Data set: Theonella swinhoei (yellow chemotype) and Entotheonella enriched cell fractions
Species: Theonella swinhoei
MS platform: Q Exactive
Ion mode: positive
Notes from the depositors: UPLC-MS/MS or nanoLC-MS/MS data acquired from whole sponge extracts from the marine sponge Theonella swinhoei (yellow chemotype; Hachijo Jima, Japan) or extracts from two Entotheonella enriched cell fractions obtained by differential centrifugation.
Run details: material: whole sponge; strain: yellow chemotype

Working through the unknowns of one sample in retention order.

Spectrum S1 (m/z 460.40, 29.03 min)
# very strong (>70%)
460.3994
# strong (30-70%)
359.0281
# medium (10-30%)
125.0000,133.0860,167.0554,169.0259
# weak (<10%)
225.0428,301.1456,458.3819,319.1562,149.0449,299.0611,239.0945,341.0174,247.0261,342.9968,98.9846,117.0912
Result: Reads as siloxane background ion. (p = 0.95)

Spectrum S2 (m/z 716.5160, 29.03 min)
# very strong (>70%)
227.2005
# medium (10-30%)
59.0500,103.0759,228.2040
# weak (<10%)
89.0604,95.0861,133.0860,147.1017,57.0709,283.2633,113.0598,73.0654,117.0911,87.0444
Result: Low-mass fragments fit 103.0759 C5H11O2+, 89.0604 C4H9O2+.

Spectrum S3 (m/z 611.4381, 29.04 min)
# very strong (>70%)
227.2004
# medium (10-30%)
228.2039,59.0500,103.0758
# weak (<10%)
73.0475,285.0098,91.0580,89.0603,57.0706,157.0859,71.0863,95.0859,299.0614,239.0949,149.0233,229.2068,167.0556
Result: Low-mass fragments fit 103.0758 C5H11O2+, 59.0500 C3H7O+.

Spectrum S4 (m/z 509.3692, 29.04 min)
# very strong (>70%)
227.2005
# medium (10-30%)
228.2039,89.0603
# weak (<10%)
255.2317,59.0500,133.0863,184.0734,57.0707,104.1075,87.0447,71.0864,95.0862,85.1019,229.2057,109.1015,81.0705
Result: Low-mass fragments fit 89.0603 C4H9O2+.

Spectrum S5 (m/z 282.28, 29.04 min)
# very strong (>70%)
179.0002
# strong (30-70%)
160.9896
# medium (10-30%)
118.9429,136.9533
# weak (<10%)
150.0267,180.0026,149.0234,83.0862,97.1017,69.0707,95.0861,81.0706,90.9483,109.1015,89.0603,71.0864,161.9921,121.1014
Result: Low-mass fragments fit 97.1017 C7H13+, 95.0861 C7H11+, 83.0862 C6H11+, 69.0707 C5H9+.

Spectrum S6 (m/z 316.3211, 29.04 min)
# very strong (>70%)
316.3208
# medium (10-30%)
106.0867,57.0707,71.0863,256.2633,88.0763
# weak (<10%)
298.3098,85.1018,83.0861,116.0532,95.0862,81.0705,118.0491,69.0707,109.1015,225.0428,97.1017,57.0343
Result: Low-mass fragments fit 109.1015 C8H13+, 106.0867 C4H12NO2+, 97.1017 C7H13+, 95.0862 C7H11+, 88.0763 C4H10NO+, 85.1018 C6H13+, 83.0861 C6H11+, 81.0705 C6H9+, 71.0863 C5H11+, 69.0707 C5H9+, 57.0343 C3H5O+.

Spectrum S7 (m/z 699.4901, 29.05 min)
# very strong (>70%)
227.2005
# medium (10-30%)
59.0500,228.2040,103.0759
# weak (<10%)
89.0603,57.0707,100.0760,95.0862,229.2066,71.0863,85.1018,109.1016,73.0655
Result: Low-mass fragments fit 103.0759 C5H11O2+, 59.0500 C3H7O+.

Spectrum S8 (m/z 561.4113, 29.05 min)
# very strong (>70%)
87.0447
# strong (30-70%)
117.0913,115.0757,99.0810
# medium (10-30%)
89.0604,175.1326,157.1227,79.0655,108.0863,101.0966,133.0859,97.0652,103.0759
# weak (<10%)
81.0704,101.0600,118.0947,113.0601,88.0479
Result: Low-mass fragments fit 157.1227 C9H17O2+, 117.0913 C6H13O2+, 115.0757 C6H11O2+, 103.0759 C5H11O2+, 101.0966 C6H13O+, 101.0600 C5H9O2+, 99.0810 C6H11O+, 97.0652 C6H9O+, 89.0604 C4H9O2+, 87.0447 C4H7O2+, 81.0704 C6H9+. Commonly read as 89.0604 (polyethylene glycol unit), though other structures fit.

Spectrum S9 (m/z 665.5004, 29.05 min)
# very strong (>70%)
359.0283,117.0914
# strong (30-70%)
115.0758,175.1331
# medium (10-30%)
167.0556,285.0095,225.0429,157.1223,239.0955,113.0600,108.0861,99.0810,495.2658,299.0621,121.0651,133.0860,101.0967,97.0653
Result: Low-mass fragments fit 121.0651 C8H9O+, 117.0914 C6H13O2+, 115.0758 C6H11O2+, 113.0600 C6H9O2+, 101.0967 C6H13O+, 99.0810 C6H11O+, 97.0653 C6H9O+.

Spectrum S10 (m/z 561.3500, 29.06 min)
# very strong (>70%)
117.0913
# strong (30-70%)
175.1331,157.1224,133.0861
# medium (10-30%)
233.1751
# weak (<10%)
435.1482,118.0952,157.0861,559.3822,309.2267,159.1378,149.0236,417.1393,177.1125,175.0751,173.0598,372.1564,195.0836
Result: Low-mass fragments fit 117.0913 C6H13O2+.

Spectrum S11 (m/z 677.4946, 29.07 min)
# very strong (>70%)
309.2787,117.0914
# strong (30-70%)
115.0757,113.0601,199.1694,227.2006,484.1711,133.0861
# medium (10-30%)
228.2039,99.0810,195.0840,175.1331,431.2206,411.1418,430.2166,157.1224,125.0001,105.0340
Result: Low-mass fragments fit 117.0914 C6H13O2+, 115.0757 C6H11O2+, 113.0601 C6H9O2+, 99.0810 C6H11O+.

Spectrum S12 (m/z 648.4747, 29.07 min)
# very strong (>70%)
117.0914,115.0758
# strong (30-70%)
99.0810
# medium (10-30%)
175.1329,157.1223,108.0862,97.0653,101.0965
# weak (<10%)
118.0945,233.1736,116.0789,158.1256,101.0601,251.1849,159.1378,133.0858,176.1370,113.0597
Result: Low-mass fragments fit 117.0914 C6H13O2+, 115.0758 C6H11O2+, 101.0965 C6H13O+, 99.0810 C6H11O+, 97.0653 C6H9O+.

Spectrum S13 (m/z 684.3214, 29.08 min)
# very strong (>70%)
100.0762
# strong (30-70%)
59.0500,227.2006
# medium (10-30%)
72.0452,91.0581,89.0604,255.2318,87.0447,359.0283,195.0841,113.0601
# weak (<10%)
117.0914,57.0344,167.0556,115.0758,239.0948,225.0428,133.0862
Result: Low-mass fragments fit 117.0914 C6H13O2+, 115.0758 C6H11O2+, 113.0601 C6H9O2+, 100.0762 C5H10NO+, 89.0604 C4H9O2+, 87.0447 C4H7O2+, 72.0452 C3H6NO+. Commonly read as 89.0604 (polyethylene glycol unit), though other structures fit.

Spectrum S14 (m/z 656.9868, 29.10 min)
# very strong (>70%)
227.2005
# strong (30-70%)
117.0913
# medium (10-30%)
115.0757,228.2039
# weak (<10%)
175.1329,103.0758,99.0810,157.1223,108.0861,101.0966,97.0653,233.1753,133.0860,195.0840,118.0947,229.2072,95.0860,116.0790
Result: Low-mass fragments fit 117.0913 C6H13O2+, 115.0757 C6H11O2+, 103.0758 C5H11O2+, 99.0810 C6H11O+.

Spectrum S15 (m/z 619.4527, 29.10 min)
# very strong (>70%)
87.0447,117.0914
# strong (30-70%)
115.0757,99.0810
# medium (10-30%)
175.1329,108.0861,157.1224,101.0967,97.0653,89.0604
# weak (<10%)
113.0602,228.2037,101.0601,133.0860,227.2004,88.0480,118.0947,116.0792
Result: Low-mass fragments fit 117.0914 C6H13O2+, 115.0757 C6H11O2+, 113.0602 C6H9O2+, 101.0967 C6H13O+, 101.0601 C5H9O2+, 99.0810 C6H11O+, 97.0653 C6H9O+, 89.0604 C4H9O2+, 87.0447 C4H7O2+.

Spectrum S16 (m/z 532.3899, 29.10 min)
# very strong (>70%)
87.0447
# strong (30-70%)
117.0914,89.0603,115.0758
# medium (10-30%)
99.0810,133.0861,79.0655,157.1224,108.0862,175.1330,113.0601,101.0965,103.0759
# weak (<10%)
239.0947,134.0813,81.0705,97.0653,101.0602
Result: Low-mass fragments fit 134.0813 C5H12NO3+, 117.0914 C6H13O2+, 115.0758 C6H11O2+, 113.0601 C6H9O2+, 103.0759 C5H11O2+, 101.0965 C6H13O+, 101.0602 C5H9O2+, 99.0810 C6H11O+, 97.0653 C6H9O+, 89.0603 C4H9O2+, 87.0447 C4H7O2+, 81.0705 C6H9+. Commonly read as 89.0603 (polyethylene glycol unit), though other structures fit.

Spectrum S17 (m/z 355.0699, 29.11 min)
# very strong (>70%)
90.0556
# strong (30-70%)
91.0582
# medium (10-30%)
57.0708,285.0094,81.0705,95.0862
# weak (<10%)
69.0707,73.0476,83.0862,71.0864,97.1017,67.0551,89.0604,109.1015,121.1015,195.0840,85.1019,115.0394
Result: Low-mass fragments fit 121.1015 C9H13+, 109.1015 C8H13+, 97.1017 C7H13+, 95.0862 C7H11+, 90.0556 C3H8NO2+, 89.0604 C4H9O2+, 83.0862 C6H11+, 81.0705 C6H9+, 71.0864 C5H11+, 69.0707 C5H9+, 67.0551 C5H7+.

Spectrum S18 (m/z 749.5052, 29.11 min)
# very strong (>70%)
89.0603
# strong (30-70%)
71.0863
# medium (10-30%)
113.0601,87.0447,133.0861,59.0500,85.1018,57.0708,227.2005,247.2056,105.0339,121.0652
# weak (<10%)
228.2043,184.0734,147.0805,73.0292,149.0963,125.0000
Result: Low-mass fragments fit 121.0652 C8H9O+, 113.0601 C6H9O2+, 89.0603 C4H9O2+, 87.0447 C4H7O2+, 85.1018 C6H13+, 73.0292 C3H5O2+, 71.0863 C5H11+, 59.0500 C3H7O+. Commonly read as 89.0603 (polyethylene glycol unit), though other structures fit.

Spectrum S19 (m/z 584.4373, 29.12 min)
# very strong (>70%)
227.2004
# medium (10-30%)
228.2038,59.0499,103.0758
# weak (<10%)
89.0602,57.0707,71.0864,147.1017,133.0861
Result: Low-mass fragments fit 103.0758 C5H11O2+, 59.0499 C3H7O+.

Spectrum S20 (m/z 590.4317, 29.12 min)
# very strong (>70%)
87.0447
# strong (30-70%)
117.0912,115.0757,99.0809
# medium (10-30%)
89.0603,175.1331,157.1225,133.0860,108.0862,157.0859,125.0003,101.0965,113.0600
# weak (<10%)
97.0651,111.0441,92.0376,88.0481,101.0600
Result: Low-mass fragments fit 117.0912 C6H13O2+, 115.0757 C6H11O2+, 113.0600 C6H9O2+, 101.0965 C6H13O+, 99.0809 C6H11O+, 97.0651 C6H9O+, 89.0603 C4H9O2+, 87.0447 C4H7O2+. Commonly read as 89.0603 (polyethylene glycol unit), though other structures fit.

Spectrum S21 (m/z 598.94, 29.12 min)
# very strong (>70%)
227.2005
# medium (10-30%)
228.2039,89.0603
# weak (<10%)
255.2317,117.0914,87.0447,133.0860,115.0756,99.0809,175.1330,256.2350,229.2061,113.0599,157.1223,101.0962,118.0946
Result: Low-mass fragments fit 117.0914 C6H13O2+, 89.0603 C4H9O2+, 87.0447 C4H7O2+.

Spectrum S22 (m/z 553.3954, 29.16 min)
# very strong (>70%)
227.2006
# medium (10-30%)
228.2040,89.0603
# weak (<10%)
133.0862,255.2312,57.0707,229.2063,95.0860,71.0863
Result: Low-mass fragments fit 89.0603 C4H9O2+.

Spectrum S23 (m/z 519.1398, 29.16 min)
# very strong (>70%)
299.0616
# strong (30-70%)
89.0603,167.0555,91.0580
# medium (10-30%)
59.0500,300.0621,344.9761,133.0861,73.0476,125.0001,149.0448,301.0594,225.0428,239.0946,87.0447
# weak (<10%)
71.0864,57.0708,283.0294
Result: Reads as siloxane background ion. (p = 0.95)

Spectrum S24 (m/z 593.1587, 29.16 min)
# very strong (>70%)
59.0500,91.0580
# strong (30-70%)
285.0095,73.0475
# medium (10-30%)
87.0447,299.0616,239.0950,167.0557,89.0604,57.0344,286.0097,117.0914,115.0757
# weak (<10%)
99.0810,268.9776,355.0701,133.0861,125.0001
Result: Reads as siloxane background ion. (p = 0.95)

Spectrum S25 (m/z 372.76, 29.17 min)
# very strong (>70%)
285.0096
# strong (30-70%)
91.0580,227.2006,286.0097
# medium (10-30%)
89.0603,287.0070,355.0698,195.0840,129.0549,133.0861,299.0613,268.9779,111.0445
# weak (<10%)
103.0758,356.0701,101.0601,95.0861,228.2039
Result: Low-mass fragments fit 129.0549 C6H9O3+, 111.0445 C6H7O2+, 103.0758 C5H11O2+, 101.0601 C5H9O2+, 95.0861 C7H11+, 89.0603 C4H9O2+. Commonly read as 89.0603 (polyethylene glycol unit), though other structures fit.
